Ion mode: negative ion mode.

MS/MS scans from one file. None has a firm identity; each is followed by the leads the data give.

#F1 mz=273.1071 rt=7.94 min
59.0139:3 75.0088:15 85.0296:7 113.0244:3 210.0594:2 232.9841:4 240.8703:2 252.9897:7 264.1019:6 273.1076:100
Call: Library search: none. Formula: undetermined.

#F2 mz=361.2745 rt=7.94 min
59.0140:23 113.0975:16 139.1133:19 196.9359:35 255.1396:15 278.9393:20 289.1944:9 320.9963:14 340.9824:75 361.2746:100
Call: Tentative composition C23H37O3-.

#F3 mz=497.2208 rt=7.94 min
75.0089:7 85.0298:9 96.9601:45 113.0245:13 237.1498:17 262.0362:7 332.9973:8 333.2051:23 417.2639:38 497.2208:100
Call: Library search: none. Formula: undetermined. Mass differences fit SO3 to 417.2639.

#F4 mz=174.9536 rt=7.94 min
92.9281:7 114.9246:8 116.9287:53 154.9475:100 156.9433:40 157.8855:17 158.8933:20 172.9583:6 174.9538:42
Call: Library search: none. Formula: undetermined. Mass differences fit H2O to 156.9433, HF to 154.9475.

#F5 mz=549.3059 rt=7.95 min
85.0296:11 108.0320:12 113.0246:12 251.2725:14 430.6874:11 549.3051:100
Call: Tentative composition C30H45O9-.

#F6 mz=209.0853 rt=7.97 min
92.9958:2 96.9601:23[HO4S-] 121.0295:1 142.9930:1 176.8589:1 188.9969:1 209.0855:100[precursor]
Call: Tentative composition C8H17O4S-. Estimated probability 0.69.
Structure candidates for C8H18O4S [M-H]-, most likely first: 2-methylheptyl hydrogen sulfate, CCCCCC(C)COS(=O)(=O)O: 20%; 2-Ethylhexyl sulfate, CCCCC(CC)COS(=O)(=O)O: 10%; Octyl sulfate, CCCCCCCCOS(=O)(=O)O: 4%; other: 66%

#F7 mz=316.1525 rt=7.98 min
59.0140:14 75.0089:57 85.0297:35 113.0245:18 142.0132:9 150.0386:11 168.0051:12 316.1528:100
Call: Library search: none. Candidate ion formulas, none certain: C11H27NO7P- (69% of fragment height).

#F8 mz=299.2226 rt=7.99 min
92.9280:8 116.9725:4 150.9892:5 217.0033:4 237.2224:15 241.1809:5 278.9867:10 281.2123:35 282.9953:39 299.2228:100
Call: Tentative composition C17H31O4-.

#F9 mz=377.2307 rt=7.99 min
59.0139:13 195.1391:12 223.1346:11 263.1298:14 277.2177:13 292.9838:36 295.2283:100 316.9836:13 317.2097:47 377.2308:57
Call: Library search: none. Formula: undetermined. Mass differences fit C2H4O2 to 317.2097.

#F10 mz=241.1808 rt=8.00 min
59.0139:100[C2H3O2-] 181.1598:7[C12H21O-] 184.0019:9 221.0673:8 241.1812:73[precursor]
Call: Likely formula C14H26O3 ([M-H]-, ion C14H25O3-). Estimated probability 0.81.

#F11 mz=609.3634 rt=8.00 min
75.0087:12[C2H3O3-] 82.1081:2 85.0294:7[C4H5O2-] 113.0244:9[C5H5O3-] 212.8640:2 350.3409:3 433.2809:17[C22H41O8-] 469.3520:3 547.3614:5 609.3631:100[precursor]
Call: Likely formula C33H54O10 ([M-H]-, ion C33H53O10-). Estimated probability 0.75.
Structure candidates for C33H54O10 [M-H]-, most likely first: CCC1C(O)C2C3CCC(C(C)CCC(=O)O)C3(C)CCC2C2(C)CCC(OC3OC(C(=O)O)C(O)C(O)C3O)CC12C: 30%; other: 70%

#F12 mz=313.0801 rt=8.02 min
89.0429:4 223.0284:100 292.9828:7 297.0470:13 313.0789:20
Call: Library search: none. Candidate ion formulas, none certain: C9H18N2O8P- (34% of fragment height).

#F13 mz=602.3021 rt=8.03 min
59.0139:7[C2H3O2-] 61.9884:12 224.0691:5 229.1960:7[C17H25-] 242.0797:11 283.2433:38[C21H31-] 303.2331:48[C20H31O2-] 327.2331:100[C22H31O2-] 528.3098:16 552.3094:84
Call: Tentative composition C30H50ClNO7P-. Class: Glycerophospholipids. Estimated probability 0.84.

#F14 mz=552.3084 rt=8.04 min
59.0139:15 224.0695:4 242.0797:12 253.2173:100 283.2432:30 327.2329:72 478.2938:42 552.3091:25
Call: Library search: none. Candidate ion formulas, none certain: C29H47NO7P- (100% of fragment height). Top candidate: [M-H]- of C29H48NO7P. If C29H47NO7P-: fragment formulas: 327.2329 C22H31O2-, 283.2432 C21H31-, 253.2173 C16H29O2-, 242.0797 C7H17NO6P-, 224.0695 C7H15NO5P-, 59.0139 C2H3O2-.

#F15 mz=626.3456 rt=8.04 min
59.0139:11[C2H3O2-] 224.0695:13[C7H15NO5P-] 283.2433:18[C21H31-] 327.2331:44[C22H31O2-] 552.3098:100[C29H47NO7P-]
Call: Tentatively the lipid LPC 22:6 (C30H50NO7P, [M+CH3COO]-). Estimated probability 0.53.

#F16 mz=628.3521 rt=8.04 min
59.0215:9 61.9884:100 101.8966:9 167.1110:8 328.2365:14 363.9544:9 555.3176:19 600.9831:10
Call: Tentative composition C32H53NO9P-. Class: Glycerophospholipids. The selected precursor is its M+2 isotope peak. Estimated probability 0.72.

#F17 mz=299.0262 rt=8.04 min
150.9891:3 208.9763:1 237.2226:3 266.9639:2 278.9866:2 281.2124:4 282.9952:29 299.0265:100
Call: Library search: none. Candidate ion formulas, none certain: C12H12ClN2O3S- (46% of fragment height).

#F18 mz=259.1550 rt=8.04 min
57.0347:10[C3H5O-] 59.0139:11[C2H3O2-] 71.0140:12[C3H3O2-] 75.0089:52[C2H3O3-] 85.0296:35[C4H5O2-] 113.0246:18[C5H5O3-] 174.9989:8 200.8590:9 219.0323:8 259.1554:100[precursor]
Call: Likely formula C13H24O5 ([M-H]-, ion C13H23O5-). Estimated probability 0.72.

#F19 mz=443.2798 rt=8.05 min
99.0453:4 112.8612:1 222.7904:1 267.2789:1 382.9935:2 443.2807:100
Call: Tentative composition C27H39O5-.

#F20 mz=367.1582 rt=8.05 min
96.9601:13[HO4S- hydrogen sulfate] 177.0921:1[C11H13O2-] 367.1586:100[precursor]
Call: Likely dehydroepiandrosterone sulfate, CC12CCC3C(CC=C4CC(OS(=O)(=O)O)CCC43C)C1CCC2=O (C19H28O5S, [M-H]-). Estimated probability 0.71.
Structure candidates for C19H28O5S [M-H]-, most likely first: dehydroepiandrosterone sulfate, CC12CCC3C(CC=C4CC(OS(=O)(=O)O)CCC43C)C1CCC2=O: 71%; CC1CC2C(CC=C3CC(OS(=O)(=O)O)CCC32C)C2CCC(=O)C12: 5%; other: 24%

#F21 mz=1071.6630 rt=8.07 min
224.0691:6 242.0803:6 253.2174:67[C16H29O2-] 279.2329:100[C18H31O2-] 478.2935:86[C27H42O7-•] 504.3093:77[C29H44O7-•] 552.3310:9 578.3477:10
Call: Tentative composition C60H95O16-. Estimated probability 0.60.

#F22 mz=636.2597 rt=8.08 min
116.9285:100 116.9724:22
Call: Tentative composition C33H39ClN5O6-. Some main peaks are unassigned, so the spectrum may be mixed.

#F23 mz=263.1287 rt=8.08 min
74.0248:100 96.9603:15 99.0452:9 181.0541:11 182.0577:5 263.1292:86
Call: Tentative composition C15H19O4-. Some main peaks are unassigned, so the spectrum may be mixed.

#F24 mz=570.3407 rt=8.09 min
59.0139:7[C2H3O2-] 224.0695:10[C7H15NO5P-] 225.2224:8[C15H29O-] 271.2279:100[C16H31O3-] 496.3043:24[C23H47NO8P-]
Call: Tentatively the lipid LPC 16:0;O (C24H50NO8P, [M+CH3COO]-). Estimated probability 0.78.

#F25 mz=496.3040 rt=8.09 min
96.9602:17 224.0617:100[C11H13O3P-•] 225.0596:17 225.2225:10[C15H29O-] 271.2279:79[C16H31O3-] 351.1640:11 352.1661:6 496.3060:6[precursor]
Call: Tentative composition C23H47NO8P-. Another ion of the same compound would help confirm this. Estimated probability 0.89.

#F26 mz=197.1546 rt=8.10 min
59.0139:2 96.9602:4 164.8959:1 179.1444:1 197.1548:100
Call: Ion formula C12H21O2-; adduct and structure open.

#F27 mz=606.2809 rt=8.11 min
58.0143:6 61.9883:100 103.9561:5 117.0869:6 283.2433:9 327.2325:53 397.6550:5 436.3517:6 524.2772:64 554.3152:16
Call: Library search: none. Candidate ion formulas, none certain: C33H40N3O8- (61% of fragment height).

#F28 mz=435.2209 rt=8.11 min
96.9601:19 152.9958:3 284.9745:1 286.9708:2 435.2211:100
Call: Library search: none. Candidate ion formulas, none certain: C24H35O5S- (33% of fragment height).

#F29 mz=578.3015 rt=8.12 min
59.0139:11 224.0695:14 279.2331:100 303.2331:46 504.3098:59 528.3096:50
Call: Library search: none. Candidate ion formulas, none certain: C27H50NO8P2- (97% of fragment height). Top candidate: [M-H]- of C27H51NO8P2. If C27H50NO8P2-: main product ions: 303.2331 C20H31O2-, 279.2331 C18H31O2-, 224.0695 C7H15NO5P-, 59.0139 C2H3O2-.

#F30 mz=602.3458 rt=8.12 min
59.0139:10[C2H3O2-] 224.0695:9[C7H15NO5P-] 259.2431:4[C19H31-] 303.2331:69[C20H31O2-] 528.3096:100[C27H47NO7P-]
Call: Likely the lipid LPC 20:4 (C28H50NO7P, [M+CH3COO]-). Estimated probability 0.81.
